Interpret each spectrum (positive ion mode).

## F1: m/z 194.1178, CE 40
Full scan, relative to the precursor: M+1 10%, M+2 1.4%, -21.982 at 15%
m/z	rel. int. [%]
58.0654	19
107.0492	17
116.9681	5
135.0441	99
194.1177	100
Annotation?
[M]+ of C11H16NO2; best candidate, uncertain: (4-carboxyphenyl)methyl-trimethylazanium, C[N+](C)(C)Cc1ccc(C(=O)O)cc1. Confidence 0.58. tR 6.4 min.
Chance of each structure for C11H16NO2 [M]+: (4-carboxyphenyl)methyl-trimethylazanium, C[N+](C)(C)Cc1ccc(C(=O)O)cc1 0.58; (3-carboxyphenyl)methyl-trimethylazanium, C[N+](C)(C)Cc1cccc(C(=O)O)c1 0.06; other 0.36
Peak assignments: 194.1177 precursor; 135.0441 C8H7O2+ loss of C3H9N; 107.0492 C7H7O+ loss of C4H9NO; 58.0654 C3H8N+

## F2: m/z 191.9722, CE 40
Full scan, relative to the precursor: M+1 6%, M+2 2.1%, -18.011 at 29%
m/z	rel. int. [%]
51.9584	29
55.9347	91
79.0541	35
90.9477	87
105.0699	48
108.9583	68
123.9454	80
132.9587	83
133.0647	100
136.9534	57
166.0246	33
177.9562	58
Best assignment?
Likely inorganic or metal-containing ion. Confidence 0.80. tR 6.4 min.

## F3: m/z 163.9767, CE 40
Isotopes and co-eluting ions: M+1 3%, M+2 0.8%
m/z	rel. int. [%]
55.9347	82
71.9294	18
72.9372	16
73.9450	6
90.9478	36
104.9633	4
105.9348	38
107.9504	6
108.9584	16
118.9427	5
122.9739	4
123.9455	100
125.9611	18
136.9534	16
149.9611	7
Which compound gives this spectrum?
Likely inorganic or metal-containing ion. Confidence 0.80. tR 6.4 min.

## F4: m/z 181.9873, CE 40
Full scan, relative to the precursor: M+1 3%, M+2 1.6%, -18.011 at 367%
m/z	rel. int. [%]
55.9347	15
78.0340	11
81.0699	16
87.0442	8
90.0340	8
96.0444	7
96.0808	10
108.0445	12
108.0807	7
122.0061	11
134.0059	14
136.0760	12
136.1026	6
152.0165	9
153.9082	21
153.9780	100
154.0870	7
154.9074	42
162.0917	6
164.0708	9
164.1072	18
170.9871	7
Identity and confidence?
Likely inorganic or metal-containing ion. Confidence 0.80. tR 6.4 min.

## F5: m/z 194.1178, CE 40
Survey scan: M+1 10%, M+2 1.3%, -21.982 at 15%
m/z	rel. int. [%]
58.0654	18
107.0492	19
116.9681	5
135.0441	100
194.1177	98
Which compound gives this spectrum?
[M]+ of C11H16NO2; best candidate, uncertain: (4-carboxyphenyl)methyl-trimethylazanium, C[N+](C)(C)Cc1ccc(C(=O)O)cc1. Confidence 0.57. tR 6.4 min.
Chance of each structure for C11H16NO2 [M]+: (4-carboxyphenyl)methyl-trimethylazanium, C[N+](C)(C)Cc1ccc(C(=O)O)cc1 0.57; (3-carboxyphenyl)methyl-trimethylazanium, C[N+](C)(C)Cc1cccc(C(=O)O)c1 0.06; other 0.37
Peak assignments: 194.1177 precursor; 135.0441 C8H7O2+ loss of C3H9N; 107.0492 C7H7O+ loss of C4H9NO; 58.0654 C3H8N+

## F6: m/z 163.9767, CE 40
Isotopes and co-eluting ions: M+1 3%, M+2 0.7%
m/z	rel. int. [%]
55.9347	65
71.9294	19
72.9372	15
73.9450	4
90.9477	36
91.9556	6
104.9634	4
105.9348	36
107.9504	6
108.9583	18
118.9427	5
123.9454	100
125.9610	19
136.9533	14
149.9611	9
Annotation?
Likely inorganic or metal-containing ion. Confidence 0.80. tR 6.5 min.

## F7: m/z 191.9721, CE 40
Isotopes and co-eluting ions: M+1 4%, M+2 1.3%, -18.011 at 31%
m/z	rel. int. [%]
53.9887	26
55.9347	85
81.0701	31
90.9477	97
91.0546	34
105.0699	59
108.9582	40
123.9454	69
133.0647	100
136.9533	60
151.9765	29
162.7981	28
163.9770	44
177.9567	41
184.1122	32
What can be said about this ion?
Likely inorganic or metal-containing ion. Confidence 0.80. tR 6.5 min.

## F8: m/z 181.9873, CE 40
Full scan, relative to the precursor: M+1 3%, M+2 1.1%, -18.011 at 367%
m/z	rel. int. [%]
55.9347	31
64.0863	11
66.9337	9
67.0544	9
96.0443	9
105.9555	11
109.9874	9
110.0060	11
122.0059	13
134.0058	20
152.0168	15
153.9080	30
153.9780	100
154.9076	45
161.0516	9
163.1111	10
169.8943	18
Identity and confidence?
Likely inorganic or metal-containing ion. Confidence 0.80. tR 6.5 min.

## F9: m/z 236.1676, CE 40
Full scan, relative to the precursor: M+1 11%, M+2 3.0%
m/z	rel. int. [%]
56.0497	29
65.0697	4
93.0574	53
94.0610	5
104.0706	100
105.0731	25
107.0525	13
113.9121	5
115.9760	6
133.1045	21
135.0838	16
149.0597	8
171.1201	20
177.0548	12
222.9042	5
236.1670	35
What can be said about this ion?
Ranked ion formulas (unconfirmed): C11H26NO2S+ (72% of fragment height). Under C11H26NO2S+: main product ions: 171.1201 C10H19S+, 135.0838 C6H15OS+, 133.1045 C7H17S+, 107.0525 C4H11OS+, 104.0706 C4H10NO2+, 56.0497 C3H6N+. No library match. tR 6.5 min.

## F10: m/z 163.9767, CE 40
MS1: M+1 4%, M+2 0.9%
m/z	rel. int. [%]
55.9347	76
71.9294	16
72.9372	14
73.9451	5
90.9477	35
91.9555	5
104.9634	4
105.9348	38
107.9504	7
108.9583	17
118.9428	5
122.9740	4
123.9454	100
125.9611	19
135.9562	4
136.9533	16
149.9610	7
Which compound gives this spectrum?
Likely inorganic or metal-containing ion. Confidence 0.80. tR 6.5 min.

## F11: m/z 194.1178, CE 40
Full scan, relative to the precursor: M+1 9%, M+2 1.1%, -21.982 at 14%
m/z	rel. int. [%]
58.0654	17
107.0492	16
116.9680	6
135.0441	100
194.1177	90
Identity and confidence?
[M]+ of C11H16NO2; best candidate, uncertain: (4-carboxyphenyl)methyl-trimethylazanium, C[N+](C)(C)Cc1ccc(C(=O)O)cc1. Confidence 0.58. tR 6.5 min.
Chance of each structure for C11H16NO2 [M]+: (4-carboxyphenyl)methyl-trimethylazanium, C[N+](C)(C)Cc1ccc(C(=O)O)cc1 0.58; (3-carboxyphenyl)methyl-trimethylazanium, C[N+](C)(C)Cc1cccc(C(=O)O)c1 0.06; other 0.36
Peak assignments: 194.1177 precursor; 135.0441 C8H7O2+ loss of C3H9N; 107.0492 C7H7O+ loss of C4H9NO; 58.0654 C3H8N+

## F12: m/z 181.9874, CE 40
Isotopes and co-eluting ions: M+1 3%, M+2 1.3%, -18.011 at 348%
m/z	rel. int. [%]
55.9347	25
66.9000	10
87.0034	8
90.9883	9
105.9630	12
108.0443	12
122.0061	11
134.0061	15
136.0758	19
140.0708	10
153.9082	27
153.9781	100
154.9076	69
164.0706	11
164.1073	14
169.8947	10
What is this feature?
Likely inorganic or metal-containing ion. Confidence 0.80. tR 6.5 min.

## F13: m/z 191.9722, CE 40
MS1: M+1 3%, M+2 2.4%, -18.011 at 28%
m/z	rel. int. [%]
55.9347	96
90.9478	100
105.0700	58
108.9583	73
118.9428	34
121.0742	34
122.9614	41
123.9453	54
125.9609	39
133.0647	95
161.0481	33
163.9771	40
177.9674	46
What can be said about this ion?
Likely inorganic or metal-containing ion. Confidence 0.80. tR 6.5 min.

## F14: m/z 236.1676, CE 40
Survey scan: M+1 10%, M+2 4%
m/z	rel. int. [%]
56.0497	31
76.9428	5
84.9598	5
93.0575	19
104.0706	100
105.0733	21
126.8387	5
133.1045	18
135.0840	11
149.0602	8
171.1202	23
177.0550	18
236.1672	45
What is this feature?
Ranked ion formulas (unconfirmed): C11H26NO2S+ (73% of fragment height). Under C11H26NO2S+: assigned ions: 171.1202 C10H19S+, 135.0840 C6H15OS+, 133.1045 C7H17S+, 104.0706 C4H10NO2+, 56.0497 C3H6N+. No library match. tR 6.6 min.

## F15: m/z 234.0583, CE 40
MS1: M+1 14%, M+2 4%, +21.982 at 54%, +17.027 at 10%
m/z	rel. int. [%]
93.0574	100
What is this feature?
Tentative composition C12H12NO2S+. Confidence 0.80. tR 6.6 min.
Peak assignments: 93.0574 C6H7N+•

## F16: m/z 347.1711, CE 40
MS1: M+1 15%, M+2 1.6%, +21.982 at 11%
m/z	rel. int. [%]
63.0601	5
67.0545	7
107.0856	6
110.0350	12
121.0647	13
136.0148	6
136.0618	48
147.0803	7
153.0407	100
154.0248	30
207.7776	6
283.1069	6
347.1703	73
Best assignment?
By mass alone: 121.0647 C8H9O+, 107.0856 C8H11+, 67.0545 C5H7+. No confident formula. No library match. tR 6.6 min.

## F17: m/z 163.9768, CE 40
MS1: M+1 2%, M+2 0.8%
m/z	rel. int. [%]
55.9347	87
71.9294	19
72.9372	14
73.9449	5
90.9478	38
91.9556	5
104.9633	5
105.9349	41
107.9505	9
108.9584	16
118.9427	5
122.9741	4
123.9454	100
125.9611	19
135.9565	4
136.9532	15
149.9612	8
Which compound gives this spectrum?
Likely inorganic or metal-containing ion. Confidence 0.80. tR 6.6 min.

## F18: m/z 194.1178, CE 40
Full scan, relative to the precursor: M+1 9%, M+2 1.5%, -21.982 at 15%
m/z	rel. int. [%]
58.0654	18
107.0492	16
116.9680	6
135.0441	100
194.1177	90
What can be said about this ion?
[M]+ of C11H16NO2; best candidate, uncertain: (4-carboxyphenyl)methyl-trimethylazanium, C[N+](C)(C)Cc1ccc(C(=O)O)cc1. Confidence 0.57. tR 6.6 min.
Chance of each structure for C11H16NO2 [M]+: (4-carboxyphenyl)methyl-trimethylazanium, C[N+](C)(C)Cc1ccc(C(=O)O)cc1 0.57; (3-carboxyphenyl)methyl-trimethylazanium, C[N+](C)(C)Cc1cccc(C(=O)O)c1 0.06; other 0.37
Peak assignments: 194.1177 precursor; 135.0441 C8H7O2+ loss of C3H9N; 107.0492 C7H7O+ loss of C4H9NO; 58.0654 C3H8N+

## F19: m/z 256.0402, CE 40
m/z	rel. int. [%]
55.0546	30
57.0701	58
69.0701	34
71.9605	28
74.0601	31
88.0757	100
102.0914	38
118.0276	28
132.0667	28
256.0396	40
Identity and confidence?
Tentative composition C12H11NNaO2S+. This ion alone may not settle the call. The spectrum may be mixed. tR 6.6 min.

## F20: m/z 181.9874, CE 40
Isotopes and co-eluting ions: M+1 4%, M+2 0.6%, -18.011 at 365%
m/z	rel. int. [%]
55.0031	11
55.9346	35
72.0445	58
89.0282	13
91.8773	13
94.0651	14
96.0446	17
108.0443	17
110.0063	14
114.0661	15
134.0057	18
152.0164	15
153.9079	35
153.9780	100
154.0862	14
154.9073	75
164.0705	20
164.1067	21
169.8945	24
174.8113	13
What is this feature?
Likely inorganic or metal-containing ion. Confidence 0.80. tR 6.6 min.

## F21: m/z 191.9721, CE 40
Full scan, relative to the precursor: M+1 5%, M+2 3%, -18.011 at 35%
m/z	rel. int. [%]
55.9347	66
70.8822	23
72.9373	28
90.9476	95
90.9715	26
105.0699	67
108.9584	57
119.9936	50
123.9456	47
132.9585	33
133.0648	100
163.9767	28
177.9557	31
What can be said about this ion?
Likely inorganic or metal-containing ion. Confidence 0.80. tR 6.6 min.

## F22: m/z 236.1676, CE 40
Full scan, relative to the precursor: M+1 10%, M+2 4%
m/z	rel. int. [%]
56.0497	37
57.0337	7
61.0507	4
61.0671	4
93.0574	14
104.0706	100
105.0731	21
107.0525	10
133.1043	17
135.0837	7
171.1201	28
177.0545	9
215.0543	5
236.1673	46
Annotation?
Ranked ion formulas (unconfirmed): C11H26NO2S+ (82% of fragment height). Under C11H26NO2S+: main product ions: 171.1201 C10H19S+, 135.0837 C6H15OS+, 133.1043 C7H17S+, 107.0525 C4H11OS+, 104.0706 C4H10NO2+, 57.0337 C3H5O+, 56.0497 C3H6N+. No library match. tR 6.6 min.

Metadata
Organism or sample type: Homo sapiens
MS platform: Thermo Q Exactive HF-X Orbitrap
Run details: method: reversed phase C18, positive mode; treatment: beta-glucan; material: monocytes (cultured cells); chromatography: Reversed phase; ACQUITY UPLC BEH C18 (100 x 2.1mm,1.7um); sample source: Cultured cells
Project: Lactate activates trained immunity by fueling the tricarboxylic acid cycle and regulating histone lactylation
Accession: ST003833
